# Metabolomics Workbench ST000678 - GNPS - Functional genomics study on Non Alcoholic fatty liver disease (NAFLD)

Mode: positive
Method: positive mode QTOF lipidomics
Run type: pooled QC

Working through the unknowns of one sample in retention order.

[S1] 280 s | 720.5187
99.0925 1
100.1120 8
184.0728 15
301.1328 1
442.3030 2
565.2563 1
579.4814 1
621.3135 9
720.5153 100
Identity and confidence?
Fragments with one fitting formula: 100.1120 C6H14N+, 99.0925 C5H11N2+. No formula scored well. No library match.

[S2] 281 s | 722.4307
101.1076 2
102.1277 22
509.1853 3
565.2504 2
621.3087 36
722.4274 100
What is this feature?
Fragments with one fitting formula: 102.1277 C6H16N+. Tentative formulas, best first: C35H64NO14+ (score 0.28, explains 85%). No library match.

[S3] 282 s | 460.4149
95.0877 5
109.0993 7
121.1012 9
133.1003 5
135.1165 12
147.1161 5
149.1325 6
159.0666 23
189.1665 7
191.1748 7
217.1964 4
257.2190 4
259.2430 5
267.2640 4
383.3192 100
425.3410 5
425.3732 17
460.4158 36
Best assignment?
Composition C30H54NO2+; not identified further. This scan alone may not settle the call.

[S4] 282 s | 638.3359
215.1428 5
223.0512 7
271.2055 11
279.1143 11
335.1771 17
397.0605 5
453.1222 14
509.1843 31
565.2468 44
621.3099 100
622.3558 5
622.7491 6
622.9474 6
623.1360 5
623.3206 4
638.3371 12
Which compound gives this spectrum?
Best ion formula, uncertain: C33H54NO7P2+.
Annotated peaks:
- m/z 215.1428 C15H19O+
- m/z 223.0512 C11H12O3P+
- m/z 271.2055 C19H27O+
- m/z 279.1143 C15H20O3P+
- m/z 335.1771 C19H28O3P+
- m/z 397.0605 C17H19O7P2+
- m/z 453.1222 C21H27O7P2+
- m/z 509.1843 C25H35O7P2+
- m/z 565.2468 C29H43O7P2+
- m/z 621.3099 C33H51O7P2+
- m/z 638.3371 C33H54NO7P2+ (precursor)
Candidates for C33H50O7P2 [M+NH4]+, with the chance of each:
- CC(C)(C)c1ccc(OP2OCC3(CO2)COP(=O)(Oc2ccc(C(C)(C)C)cc2C(C)(C)C)OC3)c(C(C)(C)C)c1 39%
- something else 61%

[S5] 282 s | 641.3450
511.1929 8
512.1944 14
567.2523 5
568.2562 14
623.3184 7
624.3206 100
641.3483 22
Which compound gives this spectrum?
Tentative formulas, best first: C26H54N2NaO14+ (score 0.12, explains 80%). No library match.

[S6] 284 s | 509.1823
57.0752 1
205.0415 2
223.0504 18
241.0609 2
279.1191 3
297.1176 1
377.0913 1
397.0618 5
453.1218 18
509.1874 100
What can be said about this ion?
Reads as metal adduct ion.

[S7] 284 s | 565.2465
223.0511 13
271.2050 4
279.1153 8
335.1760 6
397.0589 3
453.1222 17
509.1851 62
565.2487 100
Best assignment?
Best ion formula, uncertain: C29H43O7P2+.
Annotated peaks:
- m/z 223.0511 C11H12O3P+
- m/z 271.2050 C19H27O+
- m/z 397.0589 C17H19O7P2+
- m/z 453.1222 C21H27O7P2+
- m/z 509.1851 C25H35O7P2+
- m/z 565.2487 C29H43O7P2+ (precursor)

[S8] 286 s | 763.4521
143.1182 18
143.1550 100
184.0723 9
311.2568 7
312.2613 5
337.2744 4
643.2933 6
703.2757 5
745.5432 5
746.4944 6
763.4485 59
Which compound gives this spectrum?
Fragments with one fitting formula: 143.1550 C8H19N2+, 143.1182 C7H15N2O+. No formula scored well. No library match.

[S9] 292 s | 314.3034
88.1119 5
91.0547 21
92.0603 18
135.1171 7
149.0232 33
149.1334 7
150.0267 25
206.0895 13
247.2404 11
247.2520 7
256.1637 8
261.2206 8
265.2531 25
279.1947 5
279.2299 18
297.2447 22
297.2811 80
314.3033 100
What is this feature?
Best ion formula, uncertain: C19H40NO2+. This scan alone may not settle the call.

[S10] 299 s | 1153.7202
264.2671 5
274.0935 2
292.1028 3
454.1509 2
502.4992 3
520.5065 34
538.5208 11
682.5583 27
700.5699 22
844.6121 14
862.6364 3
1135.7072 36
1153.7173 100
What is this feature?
[M+H]+ of C57H104N2O21; a weak lead is GM3 d18:1/16:0, CCCCCCCCCCCCCC=CC(O)C(COC1OC(CO)C(OC2OC(CO)C(O)C(OC3(C(=O)O)CC(O)C(NC(C)=O)C(C(O)C(O)CO)O3)C2O)C(O)C1O)NC(=O)CCCCCCCCCCCCCCC or something close to it.
Annotated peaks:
- m/z 264.2671 C18H34N+
- m/z 274.0935 C11H16NO7+
- m/z 292.1028 C11H18NO8+
- m/z 454.1509 C24H24NO8+
- m/z 502.4992 C34H64NO+
- m/z 682.5583 C40H76NO7+
- m/z 700.5699 C40H78NO8+
- m/z 844.6121 C46H86NO12+
- m/z 1135.7072 C57H103N2O20+
- m/z 1153.7173 C57H105N2O21+ (precursor)
Candidates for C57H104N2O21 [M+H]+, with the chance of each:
- GM3 d18:1/16:0, CCCCCCCCCCCCCC=CC(O)C(COC1OC(CO)C(OC2OC(CO)C(O)C(OC3(C(=O)O)CC(O)C(NC(C)=O)C(C(O)C(O)CO)O3)C2O)C(O)C1O)NC(=O)CCCCCCCCCCCCCCC 52%
- GM3 d20:1/14:0, CCCCCCCCCCCCCCCC=CC(O)C(COC1OC(CO)C(OC2OC(CO)C(O)C(OC3(C(=O)O)CC(O)C(NC(C)=O)C(C(O)C(O)CO)O3)C2O)C(O)C1O)NC(=O)CCCCCCCCCCCCC 5%
- CCCCCCCCCCCCCC=CC(O)C(COC1OC(CO)C(O)C(OC2OC(CO)C(O)C(OC3(C(=O)O)CC(O)C(NC(C)=O)C(C(O)C(O)CO)O3)C2O)C1O)NC(=O)CCCCCCCCCCCCCCC 3%
- something else 40%

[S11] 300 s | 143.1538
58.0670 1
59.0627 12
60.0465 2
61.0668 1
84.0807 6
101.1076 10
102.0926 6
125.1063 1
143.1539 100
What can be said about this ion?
Likely formula C8H18N2 ([M+H]+, ion C8H19N2+).

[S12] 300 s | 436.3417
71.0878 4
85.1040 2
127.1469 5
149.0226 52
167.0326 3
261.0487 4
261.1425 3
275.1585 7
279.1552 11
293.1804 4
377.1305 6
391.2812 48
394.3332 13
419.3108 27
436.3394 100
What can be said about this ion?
Composition C26H46NO4+; not identified further. This scan alone may not settle the call.

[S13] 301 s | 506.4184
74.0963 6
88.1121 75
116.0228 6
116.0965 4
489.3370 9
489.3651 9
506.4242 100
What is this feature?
Fragments with one fitting formula: 88.1121 C5H14N+, 74.0963 C4H12N+. No formula scored well. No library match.

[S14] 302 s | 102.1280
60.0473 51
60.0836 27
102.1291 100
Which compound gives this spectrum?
Best ion formula, uncertain: C6H16N+.

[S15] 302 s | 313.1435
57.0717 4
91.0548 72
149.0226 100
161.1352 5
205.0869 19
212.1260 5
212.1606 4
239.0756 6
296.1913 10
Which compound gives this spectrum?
Tentative formulas, best first: C19H21O4+ (score 0.84, explains 47%). If right, neutral C19H20O4, [M+H]+. Under C19H21O4+: main product ions: 205.0869 C12H13O3+, 149.0226 C8H5O3+, 91.0548 C7H7+. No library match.

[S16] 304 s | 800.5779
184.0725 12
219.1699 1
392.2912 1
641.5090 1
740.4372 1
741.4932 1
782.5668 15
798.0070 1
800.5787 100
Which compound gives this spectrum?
Tentatively the lipid PC 36:3;O (C44H82NO9P, [M+H]+).
Annotated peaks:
- m/z 184.0725 C5H15NO4P+
- m/z 392.2912 C20H43NO4P+
- m/z 641.5090 C34H74O8P+
- m/z 782.5668 C44H81NO8P+
- m/z 800.5787 C44H83NO9P+ (precursor)

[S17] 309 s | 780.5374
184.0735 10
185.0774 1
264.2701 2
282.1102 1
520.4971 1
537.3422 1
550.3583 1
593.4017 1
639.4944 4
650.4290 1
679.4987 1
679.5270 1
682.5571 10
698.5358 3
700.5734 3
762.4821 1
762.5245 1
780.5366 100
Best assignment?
Precursor loses H2O to 762.5245, HPO3 to 700.5734, H3PO4 to 682.5571. No formula scored well. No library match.

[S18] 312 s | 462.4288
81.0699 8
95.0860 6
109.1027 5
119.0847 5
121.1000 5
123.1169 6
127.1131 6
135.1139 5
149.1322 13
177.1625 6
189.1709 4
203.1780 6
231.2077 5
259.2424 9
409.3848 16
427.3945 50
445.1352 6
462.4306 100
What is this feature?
Likely formula C30H52O2 ([M+NH4]+, ion C30H56NO2+).
Annotated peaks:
- m/z 81.0699 C6H9+
- m/z 95.0860 C7H11+
- m/z 119.0847 C9H11+
- m/z 123.1169 C9H15+
- m/z 149.1322 C11H17+
- m/z 259.2424 C19H31+
- m/z 409.3848 C30H49+
- m/z 427.3945 C30H51O+
- m/z 462.4306 C30H56NO2+ (precursor)

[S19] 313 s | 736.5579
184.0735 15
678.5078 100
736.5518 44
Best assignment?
Best ion formula, uncertain: C44H71N7NaO+. This scan alone may not settle the call.
Annotated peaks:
- m/z 184.0735 C10H11NNaO+
- m/z 678.5078 C42H65N5NaO+

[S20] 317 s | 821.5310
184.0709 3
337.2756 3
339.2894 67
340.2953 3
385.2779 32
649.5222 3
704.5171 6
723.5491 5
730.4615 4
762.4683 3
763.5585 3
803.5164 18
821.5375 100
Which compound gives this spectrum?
Best ion formula, uncertain: C46H78O10P+. This ion alone may not settle the call.
Annotated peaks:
- m/z 339.2894 C21H39O3+
- m/z 821.5375 C46H78O10P+ (precursor)

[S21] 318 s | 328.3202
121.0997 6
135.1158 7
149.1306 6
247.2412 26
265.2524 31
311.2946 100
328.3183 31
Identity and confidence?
Likely the lipid FA 18:1 ethyl ester (C20H38O2, [M+NH4]+).
Annotated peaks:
- m/z 135.1158 C10H15+
- m/z 247.2412 C18H31+
- m/z 265.2524 C18H33O+
- m/z 311.2946 C20H39O2+
- m/z 328.3183 C20H42NO2+ (precursor)

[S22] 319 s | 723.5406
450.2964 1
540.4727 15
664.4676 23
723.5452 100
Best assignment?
Likely formula C39H77N2O6P ([M+Na]+, ion C39H77N2NaO6P+).
Annotated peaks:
- m/z 540.4727 C34H63NNaO2+
- m/z 664.4676 C36H68NNaO6P+
- m/z 723.5452 C39H77N2NaO6P+ (precursor)

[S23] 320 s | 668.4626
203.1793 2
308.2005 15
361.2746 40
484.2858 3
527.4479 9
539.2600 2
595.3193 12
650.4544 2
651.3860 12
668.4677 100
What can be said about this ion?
Tentatively the lipid PE O-32:5 (C37H66NO7P, [M+H]+).
Annotated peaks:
- m/z 203.1793 C15H23+
- m/z 308.2005 C21H26NO+
- m/z 361.2746 C23H37O3+
- m/z 527.4479 C35H59O3+
- m/z 650.4544 C37H65NO6P+
- m/z 668.4677 C37H67NO7P+ (precursor)

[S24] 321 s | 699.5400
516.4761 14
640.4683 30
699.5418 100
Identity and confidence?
Likely formula C37H77N2O6P ([M+Na]+, ion C37H77N2NaO6P+).
Annotated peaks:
- m/z 640.4683 C34H68NNaO6P+
- m/z 699.5418 C37H77N2NaO6P+ (precursor)

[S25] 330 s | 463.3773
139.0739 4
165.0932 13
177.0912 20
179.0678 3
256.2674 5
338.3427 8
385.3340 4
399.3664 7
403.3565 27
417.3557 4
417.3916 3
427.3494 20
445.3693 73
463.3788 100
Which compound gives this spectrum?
Precursor loses C2H4O2 to 403.3565. Tentative formulas, best first: C29H51O4+ (score 0.95, explains 33%). If right, neutral C29H50O4, [M+H]+. Under C29H51O4+: main product ions: 445.3693 C29H49O3+, 403.3565 C27H47O2+, 177.0912 C11H13O2+. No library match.
